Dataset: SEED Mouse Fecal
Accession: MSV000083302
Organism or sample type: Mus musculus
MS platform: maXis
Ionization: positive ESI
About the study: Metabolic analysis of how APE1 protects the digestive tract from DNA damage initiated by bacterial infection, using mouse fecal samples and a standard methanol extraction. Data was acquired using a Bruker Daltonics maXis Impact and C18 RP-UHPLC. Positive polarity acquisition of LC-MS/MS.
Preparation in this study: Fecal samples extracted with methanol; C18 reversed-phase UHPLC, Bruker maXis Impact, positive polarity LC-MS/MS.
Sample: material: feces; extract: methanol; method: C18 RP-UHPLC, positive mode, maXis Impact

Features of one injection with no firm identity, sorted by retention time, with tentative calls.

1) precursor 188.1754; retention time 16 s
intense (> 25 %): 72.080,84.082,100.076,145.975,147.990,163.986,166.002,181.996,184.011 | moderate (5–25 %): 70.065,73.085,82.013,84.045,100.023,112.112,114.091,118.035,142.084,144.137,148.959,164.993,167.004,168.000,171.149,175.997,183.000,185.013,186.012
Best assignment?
C9H22N3O+; most likely C9H21N3O as [M+H]+. No structure assigned. Some main peaks are unassigned, so the spectrum may be mixed.

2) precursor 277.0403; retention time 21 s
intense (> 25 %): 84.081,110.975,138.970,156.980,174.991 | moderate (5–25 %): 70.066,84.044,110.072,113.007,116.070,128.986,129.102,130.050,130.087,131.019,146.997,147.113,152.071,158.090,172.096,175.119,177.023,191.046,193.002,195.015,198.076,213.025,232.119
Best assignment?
By mass alone: 84.044 C4H6NO+, 70.066 C4H8N+. Often a marker: 84.044 (glutamate or glutamine fragment); isomers are possible. Formula candidates: C9H14N2O4PS+ 0.13; C10H14ClN2O3S+ 0.09.

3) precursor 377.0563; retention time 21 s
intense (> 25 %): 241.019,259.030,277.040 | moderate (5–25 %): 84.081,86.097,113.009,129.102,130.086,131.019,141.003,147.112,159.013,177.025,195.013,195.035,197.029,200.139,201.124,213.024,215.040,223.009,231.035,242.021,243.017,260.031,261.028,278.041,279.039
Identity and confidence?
By mass alone: 86.097 C5H12N+, 84.081 C5H10N+.

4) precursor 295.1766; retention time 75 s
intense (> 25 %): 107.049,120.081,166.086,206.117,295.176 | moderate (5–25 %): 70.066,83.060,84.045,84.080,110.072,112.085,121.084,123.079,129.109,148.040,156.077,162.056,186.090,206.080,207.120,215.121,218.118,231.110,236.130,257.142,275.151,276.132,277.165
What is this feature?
Mass differences fit H2O to 277.165. By mass alone: 84.080 C5H10N+, 84.045 C4H6NO+, 83.060 C4H7N2+, 70.066 C4H8N+. Formula candidates: C14H23N4O3+ 0.29.

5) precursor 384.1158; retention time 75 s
intense (> 25 %): 162.078 [C7H8N5+],188.057 [C8H6N5O+],252.073 [C9H10N5O4+] | moderate (5–25 %): 83.059 [C4H7N2+],84.044 [C4H6NO+],86.097 [C5H12N+],110.072 [C5H8N3+],120.081,128.081 [C5H10N3O+],129.067 [C5H9N2O2+],132.102 [C6H14NO2+],136.061,146.092 [C5H12N3O2+],147.114,175.117,192.053,197.129,206.068,211.116 [C9H15N4O2+],234.065,240.099,242.152,243.134,257.126 | faint (≤ 5 %): 156.077 [C6H10N3O2+],163.079,193.053,212.102 [C9H14N3O3+]
Which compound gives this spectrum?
[M+H]+ of C14H17N5O8; best candidate, uncertain: S-N6-succinyladenosine, O=C(O)CC(Nc1ncnc2c1ncn2C1OC(CO)C(O)C1O)C(=O)O. Confidence 0.67.
Possible structures for C14H17N5O8 [M+H]+ (probability): S-N6-succinyladenosine, O=C(O)CC(Nc1ncnc2c1ncn2C1OC(CO)C(O)C1O)C(=O)O 67% | none of these 33%

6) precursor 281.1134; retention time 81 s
intense (> 25 %): 120.081,137.059 [C8H9O2+] | moderate (5–25 %): 70.065 [C4H8N+],88.075 [C4H10NO+],103.053 [C8H7+],105.070 [C8H9+],107.049 [C7H7O+],110.071,117.069 [C9H9+],121.079,123.043 [C7H7O2+],129.104,130.065 [C9H8N+],132.080 [C9H10N+],144.080 [C10H10N+],147.077 [C5H11N2O3+],147.115 [C11H15+],157.067,158.089,166.085 [C9H12NO2+],172.074 [C11H10NO+],173.079 [C8H13O4+],175.086 [C10H11N2O+],182.058 [C12H8NO+ (CH9NO4 lost)],190.086 [C11H12NO2+ (C2H5NO3 lost)],200.071 [C12H10NO2+ (CH7NO3 lost)],236.130,279.168
Annotation?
[M+H]+ of C13H16N2O5; probably Asp-Phe, NC(CC(=O)O)C(=O)NC(Cc1ccccc1)C(=O)O or a near isomer. Confidence 0.84.
Possible structures for C13H16N2O5 [M+H]+ (probability): Asp-Phe, NC(CC(=O)O)C(=O)NC(Cc1ccccc1)C(=O)O 84% | none of these 16%

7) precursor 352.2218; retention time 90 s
intense (> 25 %): 222.112 [C12H16NO3+],352.224 [C18H30N3O4+ (precursor)] | moderate (5–25 %): 86.097 [C5H12N+],100.075 [C5H10NO+],101.072,110.071 [C5H8N3+],116.073,120.081,123.044 [C7H7O2+],124.078,129.100 [C6H13N2O+],136.077 [C8H10NO+],146.062,147.112 [C6H15N2O2+],150.055 [C8H8NO2+],152.070 [C8H10NO2+],162.056,165.053,171.151,172.116,173.126,178.050 [C9H8NO3+],201.126 [C14H17O+],223.118,236.129 [C13H18NO3+],279.125 | faint (≤ 5 %): 130.085 [C6H12NO2+],293.182
Best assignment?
C18H30N3O4+; most likely C18H29N3O4 as [M+H]+. No structure assigned. Confidence 0.76.
Possible structures for C18H29N3O4 [M+H]+ (probability): CC(=O)NCCCCNCCCNC(=O)CCc1ccc(O)c(O)c1 (in silico) 20% | none of these 80%

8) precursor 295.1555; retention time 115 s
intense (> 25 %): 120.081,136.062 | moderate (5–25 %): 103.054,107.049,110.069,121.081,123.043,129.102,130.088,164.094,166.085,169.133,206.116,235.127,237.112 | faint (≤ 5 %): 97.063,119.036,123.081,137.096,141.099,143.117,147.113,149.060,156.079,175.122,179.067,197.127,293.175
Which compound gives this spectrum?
By mass alone: 103.054 C8H7+. Formula candidates: C17H19N4O+ 0.15.
